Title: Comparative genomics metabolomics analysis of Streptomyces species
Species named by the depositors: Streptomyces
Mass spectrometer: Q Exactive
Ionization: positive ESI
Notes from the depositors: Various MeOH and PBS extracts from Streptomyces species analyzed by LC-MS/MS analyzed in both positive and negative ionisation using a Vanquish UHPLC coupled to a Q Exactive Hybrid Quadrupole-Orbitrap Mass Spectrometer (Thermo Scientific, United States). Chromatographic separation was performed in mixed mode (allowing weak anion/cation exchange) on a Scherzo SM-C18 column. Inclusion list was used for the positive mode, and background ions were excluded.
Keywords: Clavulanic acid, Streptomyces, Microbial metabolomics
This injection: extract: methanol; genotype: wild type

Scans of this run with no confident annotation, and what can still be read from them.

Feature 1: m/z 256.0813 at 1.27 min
70.0658 : 38 C4H8N+
72.0815 : 4 C4H10N+
84.0450 : 5 C4H6NO+
86.0970 : 6
87.0446 : 9 C4H7O2+
98.0605 : 100 C5H8NO+
101.0238 : 11 C4H5O3+
103.0279 : 5
112.0218 : 7
112.0509 : 6
115.0393 : 34 C5H7O3+
116.0708 : 5 C5H10NO2+
126.0664 : 4
128.0707 : 8 C6H10NO2+
141.1024 : 5
143.0340 : 4 C6H7O4+
144.0655 : 4 C6H10NO3+
152.0709 : 5 C8H10NO2+
169.0969 : 4
180.0655 : 9 C9H10NO3+ loss of C2H4O3
187.1082 : 5
190.0500 : 4 C10H8NO3+ loss of CH6O3
194.0803 : 5
198.1126 : 6
200.1071 : 6
230.1176 : 6
240.0868 : 26
240.1207 : 7
Which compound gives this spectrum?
Tentative composition C11H14NO6+.

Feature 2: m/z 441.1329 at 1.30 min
70.0659 : 2
72.0814 : 4
73.0849 : 1
84.0449 : 1
86.0970 : 7 C5H12N+
87.1001 : 2
88.0764 : 1
100.0761 : 2
118.0865 : 3
119.0899 : 1
144.9931 : 8 C3H6NaO3S+
146.9883 : 6
210.0796 : 30 C7H16NO4S+
211.0828 : 15 C8H19O2S2+
215.1028 : 1
232.0614 : 100
233.0643 : 19
233.1490 : 2
234.0565 : 68
234.1516 : 2
266.0363 : 1
282.0088 : 2
323.0122 : 2
What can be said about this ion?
Tentative composition C14H30N2NaO8S2+. Likely class: Oxazinanes.

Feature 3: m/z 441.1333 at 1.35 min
86.0968 : 1
144.9932 : 9 C3H6NaO3S+
146.9883 : 4
210.0794 : 8
211.0825 : 3
232.0615 : 100
233.0647 : 32
234.0567 : 67
Which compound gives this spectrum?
Tentative composition C14H30N2NaO8S2+. Likely class: Oxazinanes.

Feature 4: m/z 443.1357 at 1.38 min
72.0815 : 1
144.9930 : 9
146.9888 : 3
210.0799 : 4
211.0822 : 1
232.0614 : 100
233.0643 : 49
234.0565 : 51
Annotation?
Tentative formulas, best first: C19H24N4NaO5S+ (score 0.10, explains 100%).

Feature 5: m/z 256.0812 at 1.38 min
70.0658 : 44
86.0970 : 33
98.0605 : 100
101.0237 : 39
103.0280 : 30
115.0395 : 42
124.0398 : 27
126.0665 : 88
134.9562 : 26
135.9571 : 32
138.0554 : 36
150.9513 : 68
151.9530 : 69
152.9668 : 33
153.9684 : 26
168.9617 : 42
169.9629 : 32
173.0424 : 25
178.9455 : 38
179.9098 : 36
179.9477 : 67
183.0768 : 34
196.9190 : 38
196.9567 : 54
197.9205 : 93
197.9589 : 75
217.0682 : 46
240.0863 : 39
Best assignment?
Tentative composition C11H14NO6+. Much of the strong signal is not assigned to this ion.

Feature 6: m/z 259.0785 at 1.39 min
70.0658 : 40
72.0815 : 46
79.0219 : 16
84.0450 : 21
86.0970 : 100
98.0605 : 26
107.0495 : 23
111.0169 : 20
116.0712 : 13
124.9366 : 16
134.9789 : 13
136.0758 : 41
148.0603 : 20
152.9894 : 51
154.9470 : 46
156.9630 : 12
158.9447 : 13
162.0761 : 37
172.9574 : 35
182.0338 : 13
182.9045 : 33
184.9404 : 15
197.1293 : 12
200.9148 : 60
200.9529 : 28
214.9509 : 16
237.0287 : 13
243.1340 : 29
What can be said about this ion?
Fragments with one fitting formula: 136.0758 C8H10NO+, 107.0495 C7H7O+.

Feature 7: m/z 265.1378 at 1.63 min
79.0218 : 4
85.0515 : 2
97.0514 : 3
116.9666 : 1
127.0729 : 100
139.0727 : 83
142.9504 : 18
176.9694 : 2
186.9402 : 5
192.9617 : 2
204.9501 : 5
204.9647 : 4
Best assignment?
Tentatively Nc1nc(N)nc(NCNc2nc(N)nc(N)n2)n1 or a related isomer (C7H12N12, [M+H]+).
Ranked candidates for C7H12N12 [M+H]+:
Nc1nc(N)nc(NCNc2nc(N)nc(N)n2)n1 (0.41)
something else (0.59)

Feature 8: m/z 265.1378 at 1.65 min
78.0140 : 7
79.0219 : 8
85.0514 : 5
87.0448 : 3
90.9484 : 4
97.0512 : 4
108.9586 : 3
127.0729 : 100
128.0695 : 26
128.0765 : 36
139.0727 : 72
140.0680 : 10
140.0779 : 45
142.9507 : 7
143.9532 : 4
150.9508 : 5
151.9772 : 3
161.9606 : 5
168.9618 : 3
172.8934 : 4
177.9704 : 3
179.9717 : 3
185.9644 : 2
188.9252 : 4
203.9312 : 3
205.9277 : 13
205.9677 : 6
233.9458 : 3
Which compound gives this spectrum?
Tentatively Nc1nc(N)nc(NCNc2nc(N)nc(N)n2)n1 (C7H12N12, [M+H]+).
Ranked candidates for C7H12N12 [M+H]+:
Nc1nc(N)nc(NCNc2nc(N)nc(N)n2)n1 (0.61)
something else (0.39)

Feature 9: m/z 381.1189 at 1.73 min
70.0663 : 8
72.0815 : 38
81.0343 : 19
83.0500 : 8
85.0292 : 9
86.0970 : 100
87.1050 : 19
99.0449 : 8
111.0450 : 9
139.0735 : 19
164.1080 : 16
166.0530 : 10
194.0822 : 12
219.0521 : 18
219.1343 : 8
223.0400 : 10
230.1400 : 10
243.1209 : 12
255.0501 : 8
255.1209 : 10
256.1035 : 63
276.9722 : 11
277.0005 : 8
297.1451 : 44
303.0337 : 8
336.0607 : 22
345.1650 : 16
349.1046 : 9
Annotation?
Fragments with one fitting formula: 164.1080 C10H14NO+, 99.0449 C5H7O2+, 86.0970 C5H12N+, 85.0292 C4H5O2+, 81.0343 C5H5O+, 72.0815 C4H10N+.

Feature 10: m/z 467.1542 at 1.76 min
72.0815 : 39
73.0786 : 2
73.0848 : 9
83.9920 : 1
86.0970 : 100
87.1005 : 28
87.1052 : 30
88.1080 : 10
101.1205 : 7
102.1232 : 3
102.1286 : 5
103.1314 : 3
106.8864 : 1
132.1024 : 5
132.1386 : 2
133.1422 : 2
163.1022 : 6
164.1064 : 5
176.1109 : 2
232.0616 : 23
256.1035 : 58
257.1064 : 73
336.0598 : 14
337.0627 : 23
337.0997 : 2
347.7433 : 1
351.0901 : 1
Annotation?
Fragments with one fitting formula: 86.0970 C5H12N+, 72.0815 C4H10N+.

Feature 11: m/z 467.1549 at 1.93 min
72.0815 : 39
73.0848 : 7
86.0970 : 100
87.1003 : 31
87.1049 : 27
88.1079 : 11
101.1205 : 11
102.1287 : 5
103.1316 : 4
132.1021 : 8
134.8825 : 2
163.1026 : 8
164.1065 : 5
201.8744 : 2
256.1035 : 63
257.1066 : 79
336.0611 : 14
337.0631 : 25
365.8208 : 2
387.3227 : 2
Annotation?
Tentative formulas, best first: C26H28ClN2O2S+ (score 0.16, explains 64%). Fragments with one fitting formula: 132.1021 C6H14NO2+, 86.0970 C5H12N+, 72.0815 C4H10N+.

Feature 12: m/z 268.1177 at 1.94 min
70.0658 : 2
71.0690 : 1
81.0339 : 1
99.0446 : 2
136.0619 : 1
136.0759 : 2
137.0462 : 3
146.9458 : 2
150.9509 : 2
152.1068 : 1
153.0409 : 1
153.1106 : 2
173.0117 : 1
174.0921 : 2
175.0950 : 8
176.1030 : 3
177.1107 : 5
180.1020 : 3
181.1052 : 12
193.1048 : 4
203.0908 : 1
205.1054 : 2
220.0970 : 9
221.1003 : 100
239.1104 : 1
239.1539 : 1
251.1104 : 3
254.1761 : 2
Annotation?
Tentative composition C13H18NO5+. A better scan would help confirm this. Much of the strong signal is not assigned to this ion.

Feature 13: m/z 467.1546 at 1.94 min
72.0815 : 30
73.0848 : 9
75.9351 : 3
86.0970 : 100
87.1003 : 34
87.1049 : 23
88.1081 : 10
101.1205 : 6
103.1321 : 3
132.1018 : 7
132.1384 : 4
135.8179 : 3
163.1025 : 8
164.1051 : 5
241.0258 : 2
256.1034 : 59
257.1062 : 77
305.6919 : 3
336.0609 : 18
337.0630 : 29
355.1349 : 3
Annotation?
Fragments with one fitting formula: 132.1018 C6H14NO2+, 86.0970 C5H12N+, 72.0815 C4H10N+.

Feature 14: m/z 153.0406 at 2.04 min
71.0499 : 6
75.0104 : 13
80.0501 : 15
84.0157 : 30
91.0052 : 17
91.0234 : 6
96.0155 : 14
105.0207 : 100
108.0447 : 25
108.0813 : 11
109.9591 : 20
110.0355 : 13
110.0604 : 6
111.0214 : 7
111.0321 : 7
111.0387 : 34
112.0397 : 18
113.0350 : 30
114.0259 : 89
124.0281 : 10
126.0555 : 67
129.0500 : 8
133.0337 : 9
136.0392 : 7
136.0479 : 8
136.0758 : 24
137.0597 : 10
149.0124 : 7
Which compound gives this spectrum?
Tentative composition C5H5N4O2+. A better scan would help confirm this. Much of the strong signal is not assigned to this ion.

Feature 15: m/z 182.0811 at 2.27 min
83.0862 : 9 C6H11+ loss of C3HNO3
92.0501 : 7 C6H6N+ loss of C3H6O3
96.0449 : 11 C5H6NO+ loss of C4H6O2
105.0208 : 12
110.0240 : 9 C5H4NO2+ loss of C4H8O
110.0608 : 13 C6H8NO+ loss of C3H4O2
112.0398 : 11 C5H6NO2+ loss of C4H6O
124.0393 : 10 C6H6NO2+ loss of C3H6O
124.0759 : 7 C7H10NO+ loss of C2H2O2
125.0238 : 26 C6H5O3+ loss of C3H7N
125.0492 : 7
126.0259 : 8
135.0128 : 8
136.0760 : 12 C8H10NO+ loss of CH2O2
138.0550 : 58 C7H8NO2+ loss of C2H4O
138.0813 : 14
138.0915 : 15 C8H12NO+ loss of CO2
140.0701 : 14 C7H10NO2+ loss of C2H2O
142.0498 : 9 C6H8NO3+ loss of C3H4
142.1229 : 10
142.1592 : 7
156.0292 : 100
156.0655 : 16 C7H10NO3+ loss of C2H2
156.1021 : 9
160.9530 : 11
166.0501 : 28 C8H8NO3+ loss of CH4
166.0862 : 15
178.9639 : 7
What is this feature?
Likely formula C9H11NO3 ([M+H]+, ion C9H12NO3+).

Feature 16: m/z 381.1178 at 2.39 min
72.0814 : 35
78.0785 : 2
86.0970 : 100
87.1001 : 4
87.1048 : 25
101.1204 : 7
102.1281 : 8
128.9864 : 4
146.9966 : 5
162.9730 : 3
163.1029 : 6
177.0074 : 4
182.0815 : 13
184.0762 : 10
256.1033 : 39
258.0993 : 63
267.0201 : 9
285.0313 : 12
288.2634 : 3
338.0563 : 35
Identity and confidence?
Fragments with one fitting formula: 102.1281 C6H16N+, 86.0970 C5H12N+, 72.0814 C4H10N+.

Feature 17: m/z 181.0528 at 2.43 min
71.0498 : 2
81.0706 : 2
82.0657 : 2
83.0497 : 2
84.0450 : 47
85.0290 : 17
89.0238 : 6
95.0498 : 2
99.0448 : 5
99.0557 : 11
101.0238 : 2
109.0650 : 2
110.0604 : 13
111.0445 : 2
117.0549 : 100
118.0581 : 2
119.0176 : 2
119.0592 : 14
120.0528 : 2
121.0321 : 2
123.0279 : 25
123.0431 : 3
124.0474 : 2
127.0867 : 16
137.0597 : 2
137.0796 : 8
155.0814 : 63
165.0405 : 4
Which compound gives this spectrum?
Tentative composition C6H13O4S+. Much of the strong signal is not assigned to this ion.

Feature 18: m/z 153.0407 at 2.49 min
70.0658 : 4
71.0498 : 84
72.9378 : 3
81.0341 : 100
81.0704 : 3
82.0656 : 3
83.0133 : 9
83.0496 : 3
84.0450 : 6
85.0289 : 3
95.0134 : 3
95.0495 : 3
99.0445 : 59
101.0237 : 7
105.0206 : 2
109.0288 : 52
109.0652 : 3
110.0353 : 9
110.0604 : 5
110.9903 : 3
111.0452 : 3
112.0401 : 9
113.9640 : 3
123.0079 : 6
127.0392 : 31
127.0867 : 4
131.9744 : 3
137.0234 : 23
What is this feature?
Tentative composition C5H5N4O2+. A better scan would help confirm this. Much of the strong signal is not assigned to this ion.

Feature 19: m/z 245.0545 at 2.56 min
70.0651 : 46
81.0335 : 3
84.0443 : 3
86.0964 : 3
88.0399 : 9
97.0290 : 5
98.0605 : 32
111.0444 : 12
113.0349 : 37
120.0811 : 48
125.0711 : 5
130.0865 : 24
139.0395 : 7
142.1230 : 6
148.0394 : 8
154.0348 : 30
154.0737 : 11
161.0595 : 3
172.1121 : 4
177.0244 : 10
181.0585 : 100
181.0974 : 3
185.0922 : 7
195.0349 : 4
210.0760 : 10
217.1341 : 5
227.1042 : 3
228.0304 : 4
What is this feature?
Fragments with one fitting formula: 139.0395 C7H7O3+, 120.0811 C8H10N+, 113.0349 C4H5N2O2+, 111.0444 C6H7O2+, 98.0605 C5H8NO+, 97.0290 C5H5O2+, 88.0399 C3H6NO2+, 70.0651 C4H8N+.
